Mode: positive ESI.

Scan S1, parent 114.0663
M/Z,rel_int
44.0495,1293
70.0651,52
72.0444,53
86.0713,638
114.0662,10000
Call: Likely formula C4H7N3O ([M+H]+, ion C4H8N3O+). Estimated probability 0.89. RT 399 s. Energy setting: 35.
Peak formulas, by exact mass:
  m/z 44.0495 C2H6N+
  m/z 72.0444 C3H6NO+
  m/z 86.0713 C3H8N3+
  m/z 114.0662 C4H8N3O+ (precursor)
Chance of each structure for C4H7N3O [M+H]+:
  Creatinine, Cn1cc(O)nc1N: 36%
  not listed: 64%

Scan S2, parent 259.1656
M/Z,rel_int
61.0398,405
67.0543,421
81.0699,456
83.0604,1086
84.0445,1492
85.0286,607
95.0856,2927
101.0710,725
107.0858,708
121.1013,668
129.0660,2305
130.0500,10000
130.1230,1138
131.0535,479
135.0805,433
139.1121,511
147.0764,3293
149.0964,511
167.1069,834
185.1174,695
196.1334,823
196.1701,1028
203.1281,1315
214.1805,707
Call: Tentatively 4-methylhexanoylglutamine, CCC(C)CCC(=O)NC(CCC(N)=O)C(=O)O or a related isomer (C12H22N2O4, [M+H]+). Class: Carboxylic acids and derivatives. Estimated probability 0.52. RT 399 s. Energy setting: 35.
Peak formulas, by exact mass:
  m/z 67.0543 C5H7+
  m/z 81.0699 C6H9+
  m/z 83.0604 C4H7N2+
  m/z 84.0445 C4H6NO+
  m/z 85.0286 C4H5O2+
  m/z 95.0856 C7H11+
  m/z 101.0710 C4H9N2O+
  m/z 107.0858 C8H11+
  m/z 121.1013 C9H13+
  m/z 129.0660 C5H9N2O2+
  m/z 130.0500 C5H8NO3+
  m/z 130.1230 C7H16NO+
  m/z 135.0805 C9H11O+
  m/z 139.1121 C9H15O+
  m/z 147.0764 C5H11N2O3+
  m/z 149.0964 C10H13O+
  m/z 167.1069 C10H15O2+
  m/z 185.1174 C10H17O3+
  m/z 196.1334 C11H18NO2+
  m/z 203.1281 C10H19O4+
Chance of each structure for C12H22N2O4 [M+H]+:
  Gln-C7:0, CCCCCCC(=O)NC(CCC(N)=O)C(=O)O: 30%
  4-methylhexanoylglutamine, CCC(C)CCC(=O)NC(CCC(N)=O)C(=O)O: 14%
  CC(C)CCCC(=O)NC(CCC(N)=O)C(=O)O (in silico): 4%
  not listed: 52%

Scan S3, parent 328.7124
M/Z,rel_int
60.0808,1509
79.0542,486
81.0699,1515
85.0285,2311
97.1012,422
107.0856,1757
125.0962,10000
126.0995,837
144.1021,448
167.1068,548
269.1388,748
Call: Low-mass fragments fit 125.0962 C8H13O+, 107.0856 C8H11+, 85.0285 C4H5O2+, 81.0699 C6H9+, 60.0808 C3H10N+. RT 400 s. Energy setting: 35.

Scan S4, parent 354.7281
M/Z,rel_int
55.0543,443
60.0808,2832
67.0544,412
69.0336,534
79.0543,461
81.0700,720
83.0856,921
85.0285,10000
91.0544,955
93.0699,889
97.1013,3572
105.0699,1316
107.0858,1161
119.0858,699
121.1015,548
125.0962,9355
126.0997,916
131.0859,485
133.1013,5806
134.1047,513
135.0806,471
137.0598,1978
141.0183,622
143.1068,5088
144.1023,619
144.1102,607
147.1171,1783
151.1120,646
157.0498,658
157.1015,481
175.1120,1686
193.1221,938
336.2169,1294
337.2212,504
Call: Low-mass fragments fit 151.1120 C10H15O+, 147.1171 C11H15+, 144.1023 C7H14NO2+, 143.1068 C8H15O2+, 141.0183 C6H5O4+, 137.0598 C8H9O2+, 133.1013 C10H13+, 125.0962 C8H13O+, 121.1015 C9H13+, 119.0858 C9H11+, 107.0858 C8H11+, 105.0699 C8H9+, 97.1013 C7H13+, 93.0699 C7H9+, 91.0544 C7H7+, 85.0285 C4H5O2+, 83.0856 C6H11+, 81.0700 C6H9+, 69.0336 C4H5O+, 60.0808 C3H10N+. RT 400 s. Energy setting: 35.

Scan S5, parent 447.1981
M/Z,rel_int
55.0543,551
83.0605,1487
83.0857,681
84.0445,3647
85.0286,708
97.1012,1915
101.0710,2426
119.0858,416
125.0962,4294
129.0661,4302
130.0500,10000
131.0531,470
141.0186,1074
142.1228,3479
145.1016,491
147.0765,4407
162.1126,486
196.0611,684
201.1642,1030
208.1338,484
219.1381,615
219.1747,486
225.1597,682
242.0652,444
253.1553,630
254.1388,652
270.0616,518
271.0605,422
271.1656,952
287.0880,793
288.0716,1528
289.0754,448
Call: Likely formula C19H30N2O10 ([M+H]+, ion C19H31N2O10+). Class: Carboxylic acids and derivatives. Estimated probability 0.80. RT 400 s. Energy setting: 35.
Peak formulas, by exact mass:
  m/z 55.0543 C4H7+
  m/z 83.0605 C4H7N2+
  m/z 83.0857 C6H11+
  m/z 84.0445 C4H6NO+
  m/z 85.0286 C4H5O2+
  m/z 97.1012 C7H13+
  m/z 101.0710 C4H9N2O+
  m/z 119.0858 C9H11+
  m/z 125.0962 C8H13O+
  m/z 129.0661 C5H9N2O2+
  m/z 130.0500 C5H8NO3+
  m/z 141.0186 C6H5O4+
  m/z 142.1228 C8H16NO+
  m/z 145.1016 C11H13+
  m/z 147.0765 C5H11N2O3+
  m/z 162.1126 C7H16NO3+
  m/z 196.0611 C9H10NO4+
  m/z 201.1642 C15H21+
  m/z 208.1338 C12H18NO2+
  m/z 219.1381 C14H19O2+
  m/z 219.1747 C15H23O+
  m/z 225.1597 C12H21N2O2+
  m/z 242.0652 C10H12NO6+
  m/z 253.1553 C13H21N2O3+
  m/z 254.1388 C13H20NO4+
  m/z 270.0616 C11H12NO7+
  m/z 271.1656 C13H23N2O4+
  m/z 287.0880 C11H15N2O7+
  m/z 288.0716 C11H14NO8+

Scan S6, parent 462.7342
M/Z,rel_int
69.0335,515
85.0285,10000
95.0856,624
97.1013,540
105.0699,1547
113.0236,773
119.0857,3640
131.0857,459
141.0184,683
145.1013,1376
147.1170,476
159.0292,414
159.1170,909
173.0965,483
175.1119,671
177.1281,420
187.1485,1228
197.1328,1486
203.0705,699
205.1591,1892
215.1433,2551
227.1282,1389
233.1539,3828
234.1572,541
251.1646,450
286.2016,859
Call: Low-mass fragments fit 159.1170 C12H15+, 145.1013 C11H13+, 141.0184 C6H5O4+, 119.0857 C9H11+, 113.0236 C5H5O3+, 105.0699 C8H9+, 97.1013 C7H13+, 95.0856 C7H11+, 85.0285 C4H5O2+, 69.0335 C4H5O+. RT 400 s. Energy setting: 35.

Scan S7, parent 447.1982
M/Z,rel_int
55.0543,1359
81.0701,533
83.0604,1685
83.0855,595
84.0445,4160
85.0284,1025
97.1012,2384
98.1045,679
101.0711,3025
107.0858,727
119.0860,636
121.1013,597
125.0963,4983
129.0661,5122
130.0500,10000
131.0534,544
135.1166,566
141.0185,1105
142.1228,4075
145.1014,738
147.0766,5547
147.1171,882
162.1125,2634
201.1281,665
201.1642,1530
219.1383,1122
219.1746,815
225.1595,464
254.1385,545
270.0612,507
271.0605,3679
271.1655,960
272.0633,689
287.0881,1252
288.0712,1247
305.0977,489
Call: Likely formula C19H30N2O10 ([M+H]+, ion C19H31N2O10+). Class: Carboxylic acids and derivatives. Estimated probability 0.79. RT 401 s. Energy setting: 35.
Peak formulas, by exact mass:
  m/z 55.0543 C4H7+
  m/z 81.0701 C6H9+
  m/z 83.0604 C4H7N2+
  m/z 83.0855 C6H11+
  m/z 84.0445 C4H6NO+
  m/z 85.0284 C4H5O2+
  m/z 97.1012 C7H13+
  m/z 101.0711 C4H9N2O+
  m/z 107.0858 C8H11+
  m/z 119.0860 C9H11+
  m/z 121.1013 C9H13+
  m/z 125.0963 C8H13O+
  m/z 129.0661 C5H9N2O2+
  m/z 130.0500 C5H8NO3+
  m/z 135.1166 C10H15+
  m/z 141.0185 C6H5O4+
  m/z 142.1228 C8H16NO+
  m/z 145.1014 C11H13+
  m/z 147.0766 C5H11N2O3+
  m/z 147.1171 C11H15+
  m/z 162.1125 C7H16NO3+
  m/z 201.1281 C14H17O+
  m/z 201.1642 C15H21+
  m/z 219.1383 C14H19O2+
  m/z 219.1746 C15H23O+
  m/z 225.1595 C12H21N2O2+
  m/z 254.1385 C13H20NO4+
  m/z 270.0612 C11H12NO7+
  m/z 271.1655 C13H23N2O4+
  m/z 287.0881 C11H15N2O7+
  m/z 288.0712 C11H14NO8+
  m/z 305.0977 C11H17N2O8+

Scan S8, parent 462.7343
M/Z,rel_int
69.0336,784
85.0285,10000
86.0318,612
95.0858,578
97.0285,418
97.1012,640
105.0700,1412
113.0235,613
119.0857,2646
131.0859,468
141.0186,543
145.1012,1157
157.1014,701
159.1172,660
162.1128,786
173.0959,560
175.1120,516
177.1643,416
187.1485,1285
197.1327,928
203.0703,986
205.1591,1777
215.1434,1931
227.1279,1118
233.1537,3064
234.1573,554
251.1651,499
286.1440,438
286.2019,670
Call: Low-mass fragments fit 173.0959 C12H13O+, 162.1128 C7H16NO3+, 159.1172 C12H15+, 157.1014 C12H13+, 145.1012 C11H13+, 141.0186 C6H5O4+, 119.0857 C9H11+, 113.0235 C5H5O3+, 105.0700 C8H9+, 97.1012 C7H13+, 95.0858 C7H11+, 85.0285 C4H5O2+, 69.0336 C4H5O+. RT 401 s. Energy setting: 35.

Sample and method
Acquired on: Thermo Orbitrap Exploris 480
Study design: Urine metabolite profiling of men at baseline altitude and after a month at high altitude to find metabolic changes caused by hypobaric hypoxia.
Run type: pooled QC
Sample metadata: sample source: Solvent Mixture; material: Urine; chromatography: Reversed phase; ACQUITY UPLC HSS C18 (100 x 2.1mm,1.8um)
Dataset: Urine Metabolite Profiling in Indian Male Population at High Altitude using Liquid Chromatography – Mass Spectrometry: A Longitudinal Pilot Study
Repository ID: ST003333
